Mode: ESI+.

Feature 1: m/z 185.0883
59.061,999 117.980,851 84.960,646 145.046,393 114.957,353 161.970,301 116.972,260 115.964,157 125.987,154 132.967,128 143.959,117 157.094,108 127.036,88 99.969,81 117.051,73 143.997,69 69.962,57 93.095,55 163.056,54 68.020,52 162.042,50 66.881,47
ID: Neutral losses: CO to 157.094. tR 188 s.

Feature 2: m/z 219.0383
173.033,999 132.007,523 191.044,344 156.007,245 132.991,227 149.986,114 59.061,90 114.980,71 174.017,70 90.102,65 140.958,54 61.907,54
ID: Neutral losses: CO to 191.044, CH2O2 to 173.033. Low-mass fragments fit 59.061 C2H7N2+. tR 188 s.

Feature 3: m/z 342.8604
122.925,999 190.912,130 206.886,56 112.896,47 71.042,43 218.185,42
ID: Likely inorganic or metal-containing ion. Confidence 0.80. tR 189 s.

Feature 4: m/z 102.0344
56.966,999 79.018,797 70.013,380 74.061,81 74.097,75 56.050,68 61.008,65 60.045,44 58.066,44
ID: No annotation. tR 191 s.

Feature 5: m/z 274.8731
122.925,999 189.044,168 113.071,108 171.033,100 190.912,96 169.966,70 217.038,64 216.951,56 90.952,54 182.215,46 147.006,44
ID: Ion formula probably C5H2KO5P2S+. Another ion of the same compound would help confirm this. Some main peaks are unassigned, so the spectrum may be mixed. tR 192 s.

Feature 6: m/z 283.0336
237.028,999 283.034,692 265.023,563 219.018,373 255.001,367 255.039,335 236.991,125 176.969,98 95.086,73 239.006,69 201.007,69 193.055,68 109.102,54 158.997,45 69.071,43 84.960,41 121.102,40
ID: Neutral losses: H2O to 265.023, CO to 255.039, CH2O2 to 237.028, CH2O2 + H2O to 219.018. tR 194 s.

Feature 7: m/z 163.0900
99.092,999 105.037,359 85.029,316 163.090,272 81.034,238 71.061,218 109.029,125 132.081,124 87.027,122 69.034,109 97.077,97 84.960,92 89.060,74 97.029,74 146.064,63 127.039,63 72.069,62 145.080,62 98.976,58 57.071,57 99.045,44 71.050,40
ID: Likely formula C6H14N2OS ([M+H]+, ion C6H15N2OS+). Confidence 0.85. tR 196 s.
Assigned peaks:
  57.071 C4H9+
  69.034 C4H5O+
  71.050 C4H7O+
  71.061 C3H7N2+
  81.034 C5H5O+
  87.027 C4H7S+
  97.077 C5H9N2+
  99.092 C5H11N2+
  105.037 C4H9OS+
  145.080 C6H13N2S+
  146.064 C6H12NOS+
  163.090 C6H15N2OS+ precursor

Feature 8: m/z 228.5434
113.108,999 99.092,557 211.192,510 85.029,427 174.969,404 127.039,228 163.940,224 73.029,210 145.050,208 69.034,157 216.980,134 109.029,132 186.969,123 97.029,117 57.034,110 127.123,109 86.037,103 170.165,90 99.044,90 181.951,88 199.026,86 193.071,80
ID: No confident match or formula. tR 198 s.

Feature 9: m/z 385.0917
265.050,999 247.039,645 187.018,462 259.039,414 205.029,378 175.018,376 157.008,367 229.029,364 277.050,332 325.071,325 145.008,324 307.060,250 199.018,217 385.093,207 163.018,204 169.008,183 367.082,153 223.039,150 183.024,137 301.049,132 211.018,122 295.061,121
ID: Tentative formulas, best first: C12H21N2O10S+ (91% of fragment height). Neutral losses: H2O to 367.082, C2H4O2 to 325.071, C6H10O5 to 223.039, C6H12O6 to 205.029. tR 198 s.

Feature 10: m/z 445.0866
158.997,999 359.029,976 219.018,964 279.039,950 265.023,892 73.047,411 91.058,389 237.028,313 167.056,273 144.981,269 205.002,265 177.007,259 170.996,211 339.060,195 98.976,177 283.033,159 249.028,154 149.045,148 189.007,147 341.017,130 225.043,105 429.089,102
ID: Tentative formulas, best first: C19H22N2NaO5S2+ (95% of fragment height). Neutral losses: C6H12O6 to 265.023. Low-mass fragments fit 149.045 C5H9O5+. tR 198 s.

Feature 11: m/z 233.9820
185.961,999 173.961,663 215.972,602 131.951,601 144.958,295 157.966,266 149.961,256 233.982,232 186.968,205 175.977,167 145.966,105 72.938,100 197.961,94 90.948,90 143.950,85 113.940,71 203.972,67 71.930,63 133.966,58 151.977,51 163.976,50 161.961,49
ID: Likely inorganic or metal-containing ion. Confidence 0.80. tR 199 s.

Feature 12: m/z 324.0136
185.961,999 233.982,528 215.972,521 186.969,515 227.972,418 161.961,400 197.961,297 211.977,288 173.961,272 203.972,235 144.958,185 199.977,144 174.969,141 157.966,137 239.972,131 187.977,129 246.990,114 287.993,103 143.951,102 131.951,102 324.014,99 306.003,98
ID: Likely inorganic or metal-containing ion. Confidence 0.80. tR 200 s.

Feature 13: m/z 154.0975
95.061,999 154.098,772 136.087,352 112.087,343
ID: Likely N-Acetylhistamine, CC(=O)NCCc1c[nH]cn1 (C7H11N3O, [M+H]+). Confidence 0.88. tR 200 s.
Candidates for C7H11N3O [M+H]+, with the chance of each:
  88% N-Acetylhistamine, CC(=O)NCCc1c[nH]cn1
  12% not listed
Assigned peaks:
  95.061 C5H7N2+ (*CCc1c[nH]cn1)
  112.087 C5H10N3+
  136.087 C7H10N3+
  154.098 C7H12N3O+ precursor

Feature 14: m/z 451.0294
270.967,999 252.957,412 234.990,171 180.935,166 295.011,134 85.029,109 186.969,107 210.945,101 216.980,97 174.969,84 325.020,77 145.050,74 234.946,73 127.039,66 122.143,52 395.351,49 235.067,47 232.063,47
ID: Likely inorganic or metal-containing ion. Confidence 0.80. tR 200 s.

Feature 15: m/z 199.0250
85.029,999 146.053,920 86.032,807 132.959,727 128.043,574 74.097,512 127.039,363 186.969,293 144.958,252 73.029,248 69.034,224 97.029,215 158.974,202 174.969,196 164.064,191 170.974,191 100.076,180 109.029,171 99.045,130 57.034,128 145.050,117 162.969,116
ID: Low-mass fragments fit 127.039 C6H7O3+, 109.029 C6H5O2+, 97.029 C5H5O2+, 85.029 C4H5O2+, 73.029 C3H5O2+, 69.034 C4H5O+, 57.034 C3H5O+. tR 202 s.

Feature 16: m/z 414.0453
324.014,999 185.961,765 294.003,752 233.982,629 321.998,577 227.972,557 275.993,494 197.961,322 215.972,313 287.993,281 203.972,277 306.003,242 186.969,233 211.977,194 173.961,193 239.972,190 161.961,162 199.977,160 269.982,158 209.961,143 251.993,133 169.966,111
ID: Likely inorganic or metal-containing ion. Confidence 0.80. tR 206 s.

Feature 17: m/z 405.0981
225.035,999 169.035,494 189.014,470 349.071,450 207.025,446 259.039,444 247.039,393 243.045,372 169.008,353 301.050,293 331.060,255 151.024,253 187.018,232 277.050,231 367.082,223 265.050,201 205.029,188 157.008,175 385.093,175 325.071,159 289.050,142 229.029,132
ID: Neutral losses: HF to 385.093, C6H10O5 to 243.045, C6H12O6 to 225.035. tR 207 s.

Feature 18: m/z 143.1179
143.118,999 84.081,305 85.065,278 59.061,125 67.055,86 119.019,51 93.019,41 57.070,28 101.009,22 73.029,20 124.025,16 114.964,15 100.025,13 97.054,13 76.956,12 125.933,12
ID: Likely formula C7H14N2O ([M+H]+, ion C7H15N2O+). Confidence 0.80. tR 208 s.
Assigned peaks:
  57.070 C4H9+
  59.061 C2H7N2+
  67.055 C5H7+
  84.081 C5H10N+
  85.065 C5H9O+
  143.118 C7H15N2O+ precursor

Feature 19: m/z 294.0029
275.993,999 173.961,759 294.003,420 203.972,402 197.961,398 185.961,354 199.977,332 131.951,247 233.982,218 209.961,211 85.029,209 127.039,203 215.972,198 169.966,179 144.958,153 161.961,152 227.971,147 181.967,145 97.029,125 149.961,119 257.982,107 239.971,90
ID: Likely inorganic or metal-containing ion. Confidence 0.80. tR 208 s.

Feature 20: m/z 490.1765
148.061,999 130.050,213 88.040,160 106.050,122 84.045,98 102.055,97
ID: Probably not a sample metabolite as such: magnesium adduct ion, MgC17H30N4O11+. Confidence 0.56. tR 210 s.

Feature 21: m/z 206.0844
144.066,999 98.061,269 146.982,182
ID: Likely [(3S)-3-acetamido-3-carboxypropyl]-dimethylsulfanium, CC(=O)NC(CC[S+](C)C)C(=O)O (C8H16NO3S, [M]+). Confidence 0.77. tR 211 s.
Candidates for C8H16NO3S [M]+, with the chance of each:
  77% [(3S)-3-acetamido-3-carboxypropyl]-dimethylsulfanium, CC(=O)NC(CC[S+](C)C)C(=O)O
  23% not listed
Assigned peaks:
  98.061 C5H8NO+
  144.066 C6H10NO3+ (*CCC(NC(C)=O)C(=O)O)

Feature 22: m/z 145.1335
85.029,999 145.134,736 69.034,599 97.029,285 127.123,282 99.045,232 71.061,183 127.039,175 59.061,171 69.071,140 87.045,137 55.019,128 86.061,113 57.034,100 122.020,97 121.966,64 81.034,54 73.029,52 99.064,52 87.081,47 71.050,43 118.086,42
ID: Likely formula C7H16N2O ([M+H]+, ion C7H17N2O+). tR 211 s.

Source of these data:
Species: Gossypium
MS platform: Q Exactive
Preparation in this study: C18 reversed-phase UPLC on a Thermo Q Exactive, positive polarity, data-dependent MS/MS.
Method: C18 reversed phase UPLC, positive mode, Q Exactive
Material: cotton leaves
Project: Massive Cotton pos gutcontent faeces
